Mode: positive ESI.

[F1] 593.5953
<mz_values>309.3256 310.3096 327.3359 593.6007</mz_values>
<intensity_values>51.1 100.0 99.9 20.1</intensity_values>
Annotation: Likely CCCCCCCCCCCCCCCCCC(=O)NCCNC(=O)CCCCCCCCCCCCCCCCC or a close isomer (C38H76N2O2, [M+H]+). Class: Fatty Acyls. Confidence 0.74. RT 1462 s.
Chance of each structure for C38H76N2O2 [M+H]+: CCCCCCCCCCCCCCCCCC(=O)NCCNC(=O)CCCCCCCCCCCCCCCCC (74%) | not listed (26%)
Peak assignments: 309.3256 = C20H41N2+ | 310.3096 = C20H40NO+ | 327.3359 = C20H43N2O+ | 593.6007 = C38H77N2O2+ (precursor)

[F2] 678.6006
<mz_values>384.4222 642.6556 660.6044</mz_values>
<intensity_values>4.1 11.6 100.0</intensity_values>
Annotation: Likely inorganic or metal-containing ion. Confidence 0.65. RT 1465 s.

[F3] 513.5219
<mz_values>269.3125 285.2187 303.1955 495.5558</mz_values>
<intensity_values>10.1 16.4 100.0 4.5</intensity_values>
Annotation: Composition C33H69O3+; not identified further. A better scan would help confirm this. Much of the strong signal is not assigned to this ion. RT 1467 s.

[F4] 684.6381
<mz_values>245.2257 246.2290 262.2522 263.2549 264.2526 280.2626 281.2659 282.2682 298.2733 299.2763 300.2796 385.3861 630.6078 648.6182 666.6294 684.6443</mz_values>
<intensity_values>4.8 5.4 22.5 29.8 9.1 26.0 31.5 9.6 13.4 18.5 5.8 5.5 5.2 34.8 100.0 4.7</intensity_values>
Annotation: Best ion formula, uncertain: C42H84NO5+. The selected precursor is its M+2 isotope peak. RT 1468 s.

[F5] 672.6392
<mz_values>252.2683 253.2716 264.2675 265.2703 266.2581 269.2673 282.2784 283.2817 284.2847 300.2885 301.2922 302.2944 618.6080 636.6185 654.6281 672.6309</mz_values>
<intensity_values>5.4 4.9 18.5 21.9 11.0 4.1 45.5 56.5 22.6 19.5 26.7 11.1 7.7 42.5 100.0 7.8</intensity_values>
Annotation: Best ion formula, uncertain: C41H84NO5+. The selected precursor is its M+2 isotope peak. RT 1469 s.

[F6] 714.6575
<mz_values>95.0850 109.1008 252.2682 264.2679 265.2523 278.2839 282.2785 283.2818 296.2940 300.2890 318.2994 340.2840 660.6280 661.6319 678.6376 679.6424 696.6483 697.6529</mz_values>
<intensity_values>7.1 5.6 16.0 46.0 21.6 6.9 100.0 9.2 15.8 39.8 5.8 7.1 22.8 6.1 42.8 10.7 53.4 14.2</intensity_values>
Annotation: A weak lead: Cer 43:0;O5, C43H87NO6, [M+H]+. Confidence 0.59. RT 1469 s.
Peak assignments: 95.0850 = C7H11+ | 109.1008 = C8H13+ | 252.2682 = C17H34N+ | 264.2679 = C18H34N+ | 265.2523 = C18H33O+ | 278.2839 = C19H36N+ | 282.2785 = C18H36NO+ | 296.2940 = C19H38NO+ | 300.2890 = C18H38NO2+ | 318.2994 = C18H40NO3+ | 340.2840 = C20H38NO3+ | 660.6280 = C43H82NO3+ (loss of 3 H2O) | 678.6376 = C43H84NO4+ (loss of 2 H2O) | 696.6483 = C43H86NO5+ (loss of H2O)

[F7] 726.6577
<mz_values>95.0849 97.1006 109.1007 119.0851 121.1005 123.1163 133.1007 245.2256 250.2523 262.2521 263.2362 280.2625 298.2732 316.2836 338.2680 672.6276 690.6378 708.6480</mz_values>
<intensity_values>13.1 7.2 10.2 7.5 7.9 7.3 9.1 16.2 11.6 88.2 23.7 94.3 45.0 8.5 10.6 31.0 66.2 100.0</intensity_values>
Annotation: A weak lead: Cer 44:1;O5, C44H87NO6, [M+H]+. Confidence 0.69. RT 1472 s.
Peak assignments: 95.0849 = C7H11+ | 97.1006 = C7H13+ | 109.1007 = C8H13+ | 119.0851 = C9H11+ | 121.1005 = C9H13+ | 123.1163 = C9H15+ | 133.1007 = C10H13+ | 245.2256 = C18H29+ | 250.2523 = C17H32N+ | 262.2521 = C18H32N+ | 263.2362 = C18H31O+ | 280.2625 = C18H34NO+ | 298.2732 = C18H36NO2+ | 316.2836 = C18H38NO3+ | 338.2680 = C20H36NO3+ | 672.6276 = C44H82NO3+ (loss of 3 H2O) | 690.6378 = C44H84NO4+ (loss of 2 H2O) | 708.6480 = C44H86NO5+ (loss of H2O)

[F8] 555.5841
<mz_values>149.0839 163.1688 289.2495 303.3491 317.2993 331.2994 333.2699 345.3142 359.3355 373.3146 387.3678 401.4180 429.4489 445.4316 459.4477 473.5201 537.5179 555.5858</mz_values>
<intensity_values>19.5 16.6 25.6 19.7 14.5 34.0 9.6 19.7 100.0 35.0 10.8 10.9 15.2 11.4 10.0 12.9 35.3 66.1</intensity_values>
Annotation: Composition C40H75+; not identified further. A better scan would help confirm this. Much of the strong signal is not assigned to this ion. RT 1473 s.

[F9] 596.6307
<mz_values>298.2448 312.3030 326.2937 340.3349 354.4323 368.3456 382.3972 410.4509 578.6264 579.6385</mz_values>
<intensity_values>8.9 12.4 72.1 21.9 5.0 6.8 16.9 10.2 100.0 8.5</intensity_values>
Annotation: Best ion formula, uncertain: C39H82NO2+. RT 1477 s.

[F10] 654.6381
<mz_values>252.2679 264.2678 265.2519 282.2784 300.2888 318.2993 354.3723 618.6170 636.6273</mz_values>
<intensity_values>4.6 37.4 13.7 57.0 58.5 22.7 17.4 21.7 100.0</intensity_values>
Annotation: Probably Cer 41:0;O3, C41H83NO4, as [M+H]+. Confidence 0.78. RT 1480 s.
Peak assignments: 252.2679 = C17H34N+ | 264.2678 = C18H34N+ | 265.2519 = C18H33O+ | 282.2784 = C18H36NO+ | 300.2888 = C18H38NO2+ | 318.2993 = C18H40NO3+ | 354.3723 = C23H48NO+ | 618.6170 = C41H80NO2+ (loss of 2 H2O) | 636.6273 = C41H82NO3+ (loss of H2O)

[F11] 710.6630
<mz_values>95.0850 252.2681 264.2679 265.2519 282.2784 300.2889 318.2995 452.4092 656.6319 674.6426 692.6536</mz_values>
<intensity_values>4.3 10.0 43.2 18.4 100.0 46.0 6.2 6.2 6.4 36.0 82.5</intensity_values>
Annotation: A weak lead: Cer 44:1;O4, C44H87NO5, [M+H]+. Confidence 0.58. RT 1482 s.
Peak assignments: 95.0850 = C7H11+ | 252.2681 = C17H34N+ | 264.2679 = C18H34N+ | 265.2519 = C18H33O+ | 282.2784 = C18H36NO+ | 300.2889 = C18H38NO2+ | 318.2995 = C18H40NO3+ | 452.4092 = C28H54NO3+ | 656.6319 = C44H82NO2+ (loss of 3 H2O) | 674.6426 = C44H84NO3+ (loss of 2 H2O) | 692.6536 = C44H86NO4+ (loss of H2O)

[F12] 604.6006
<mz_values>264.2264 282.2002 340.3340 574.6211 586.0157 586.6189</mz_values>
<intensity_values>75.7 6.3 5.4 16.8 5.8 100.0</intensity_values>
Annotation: Composition C40H78NO2+; not identified further. A better scan would help confirm this. Much of the strong signal is not assigned to this ion. RT 1488 s.

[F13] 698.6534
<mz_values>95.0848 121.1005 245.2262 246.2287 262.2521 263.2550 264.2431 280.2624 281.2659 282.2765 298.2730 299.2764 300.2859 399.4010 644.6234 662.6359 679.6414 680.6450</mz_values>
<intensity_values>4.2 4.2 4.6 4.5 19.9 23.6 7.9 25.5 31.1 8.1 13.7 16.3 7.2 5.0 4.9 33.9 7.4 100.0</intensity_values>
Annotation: Best ion formula, uncertain: C43H86NO5+. The selected precursor is its M+2 isotope peak. RT 1488 s.

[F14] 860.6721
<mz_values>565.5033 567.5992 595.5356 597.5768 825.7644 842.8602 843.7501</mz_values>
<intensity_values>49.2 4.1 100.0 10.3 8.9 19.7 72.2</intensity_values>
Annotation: Best ion formula, uncertain: C55H90NO6+. A better scan would help confirm this. RT 1492 s.

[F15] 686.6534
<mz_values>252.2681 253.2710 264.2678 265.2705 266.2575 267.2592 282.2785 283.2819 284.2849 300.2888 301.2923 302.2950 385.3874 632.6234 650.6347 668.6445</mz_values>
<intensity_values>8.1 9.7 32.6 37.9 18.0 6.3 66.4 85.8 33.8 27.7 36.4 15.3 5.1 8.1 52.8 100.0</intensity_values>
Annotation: Best ion formula, uncertain: C42H86NO5+. The selected precursor is its M+2 isotope peak. RT 1493 s.

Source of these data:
Source given for the study: soil microbial community
Acquired on: LTQ Orbitrap Velos Pro
Preparation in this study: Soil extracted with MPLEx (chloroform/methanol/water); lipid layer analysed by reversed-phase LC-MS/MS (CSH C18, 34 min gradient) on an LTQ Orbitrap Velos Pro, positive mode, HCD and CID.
Sample metadata: time: 0 min after wet-up; method: LC-MS/MS positive mode, reversed-phase lipidomics; material: arid grassland soil; treatment: dry soil, no rewetting
Study: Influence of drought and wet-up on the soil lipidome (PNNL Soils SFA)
Keywords: soil lipidomics, drought, wet-up
MassIVE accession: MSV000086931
